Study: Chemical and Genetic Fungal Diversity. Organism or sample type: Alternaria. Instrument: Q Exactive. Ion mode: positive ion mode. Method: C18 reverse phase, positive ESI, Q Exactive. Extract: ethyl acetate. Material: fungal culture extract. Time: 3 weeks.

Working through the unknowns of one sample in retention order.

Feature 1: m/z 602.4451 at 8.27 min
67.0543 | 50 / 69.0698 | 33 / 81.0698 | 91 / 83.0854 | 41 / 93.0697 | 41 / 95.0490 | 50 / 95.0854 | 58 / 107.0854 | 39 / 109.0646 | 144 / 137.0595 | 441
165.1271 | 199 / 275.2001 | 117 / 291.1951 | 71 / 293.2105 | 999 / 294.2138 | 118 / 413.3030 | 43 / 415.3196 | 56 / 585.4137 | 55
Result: Fragments with one fitting formula: 165.1271 C11H17O+, 137.0595 C8H9O2+, 109.0646 C7H9O+, 95.0854 C7H11+, 81.0698 C6H9+. No confident formula. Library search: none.

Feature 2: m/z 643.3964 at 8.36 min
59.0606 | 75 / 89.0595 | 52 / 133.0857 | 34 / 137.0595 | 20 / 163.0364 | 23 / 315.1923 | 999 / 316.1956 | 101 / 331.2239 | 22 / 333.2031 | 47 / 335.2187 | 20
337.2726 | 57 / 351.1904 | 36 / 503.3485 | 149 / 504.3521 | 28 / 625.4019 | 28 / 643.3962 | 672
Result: Tentative composition C39H56NaO6+. This ion alone may not settle the call. Confidence 0.54.
Fragment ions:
- 643.3962: C39H56NaO6+ precursor
- 503.3485: C32H48NaO3+
- 337.2726: C21H37O3+
- 333.2031: C18H30NaO4+
- 315.1923: C18H28NaO3+

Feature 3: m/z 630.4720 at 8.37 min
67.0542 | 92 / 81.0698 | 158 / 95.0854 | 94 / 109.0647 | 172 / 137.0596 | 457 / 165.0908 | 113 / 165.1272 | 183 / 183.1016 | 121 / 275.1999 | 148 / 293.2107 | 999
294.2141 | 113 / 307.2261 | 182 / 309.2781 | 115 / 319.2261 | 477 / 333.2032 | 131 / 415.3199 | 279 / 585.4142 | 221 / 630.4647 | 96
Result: Tentative composition C38H64NO6+. This ion alone may not settle the call. Confidence 0.86.
Fragment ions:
- 630.4647: C38H64NO6+ precursor
- 585.4142: C36H57O6+ (loss of C2H7N)
- 415.3199: C27H43O3+
- 319.2261: C20H31O3+
- 309.2781: C20H37O2+
- 307.2261: C19H31O3+
- 293.2107: C18H29O3+
- 275.1999: C18H27O2+
- 183.1016: C10H15O3+
- 165.1272: C11H17O+
- 165.0908: C10H13O2+
- 137.0596: C8H9O2+
- 109.0647: C7H9O+
- 95.0854: C7H11+
- 81.0698: C6H9+
- 67.0542: C5H7+

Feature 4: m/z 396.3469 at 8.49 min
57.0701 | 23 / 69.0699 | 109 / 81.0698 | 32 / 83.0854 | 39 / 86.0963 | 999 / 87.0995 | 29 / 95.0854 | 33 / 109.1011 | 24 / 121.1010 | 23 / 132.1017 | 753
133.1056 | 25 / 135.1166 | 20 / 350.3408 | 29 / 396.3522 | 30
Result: C24H46NO3+; most likely C24H45NO3 as [M+H]+. No structure assigned. Class: Carboxylic acids and derivatives. Confidence 0.96.
Fragment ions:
- 132.1017: C6H14NO2+
- 86.0963: C5H12N+
- 69.0699: C5H9+

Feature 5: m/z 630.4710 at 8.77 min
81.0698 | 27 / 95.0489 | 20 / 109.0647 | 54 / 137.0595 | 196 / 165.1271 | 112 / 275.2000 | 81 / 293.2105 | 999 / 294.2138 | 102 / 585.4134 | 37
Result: Formula candidates: C38H64NO6+ (93% of fragment height). The first would be C38H60O6 as [M+NH4]+. If C38H64NO6+: peaks explained: 293.2105 C18H29O3+, 275.2000 C18H27O2+, 165.1271 C11H17O+, 137.0595 C8H9O2+, 109.0647 C7H9O+. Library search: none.

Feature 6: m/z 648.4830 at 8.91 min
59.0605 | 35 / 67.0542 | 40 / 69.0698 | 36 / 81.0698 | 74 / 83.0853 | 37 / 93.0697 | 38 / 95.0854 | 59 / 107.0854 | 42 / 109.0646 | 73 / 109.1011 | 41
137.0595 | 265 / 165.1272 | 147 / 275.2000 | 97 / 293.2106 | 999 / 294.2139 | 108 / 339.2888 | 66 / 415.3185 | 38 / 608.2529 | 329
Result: Fragments with one fitting formula: 165.1272 C11H17O+, 137.0595 C8H9O2+, 109.0646 C7H9O+, 95.0854 C7H11+, 81.0698 C6H9+. No confident formula. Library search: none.

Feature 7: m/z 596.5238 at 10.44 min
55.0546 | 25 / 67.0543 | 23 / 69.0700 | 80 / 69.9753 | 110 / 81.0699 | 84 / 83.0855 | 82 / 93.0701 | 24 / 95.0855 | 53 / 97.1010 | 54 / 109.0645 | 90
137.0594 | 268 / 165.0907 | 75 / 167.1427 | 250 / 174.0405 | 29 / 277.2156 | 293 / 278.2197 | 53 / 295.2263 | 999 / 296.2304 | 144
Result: C36H70NO5+; most likely C36H66O5 as [M+NH4]+. No structure assigned. A better scan would help confirm this. Confidence 0.89.
Fragment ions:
- 295.2263: C18H31O3+
- 277.2156: C18H29O2+
- 167.1427: C11H19O+
- 165.0907: C10H13O2+
- 137.0594: C8H9O2+
- 109.0645: C7H9O+
- 97.1010: C7H13+
- 95.0855: C7H11+
- 83.0855: C6H11+
- 81.0699: C6H9+
- 69.0700: C5H9+

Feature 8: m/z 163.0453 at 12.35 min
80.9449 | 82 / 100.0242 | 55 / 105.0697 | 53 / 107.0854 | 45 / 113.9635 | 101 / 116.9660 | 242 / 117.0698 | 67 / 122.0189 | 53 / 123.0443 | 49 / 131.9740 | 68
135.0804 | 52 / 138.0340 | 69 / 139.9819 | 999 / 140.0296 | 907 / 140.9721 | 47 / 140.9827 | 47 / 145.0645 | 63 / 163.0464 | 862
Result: Fragments with one fitting formula: 117.0698 C9H9+. No confident formula. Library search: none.
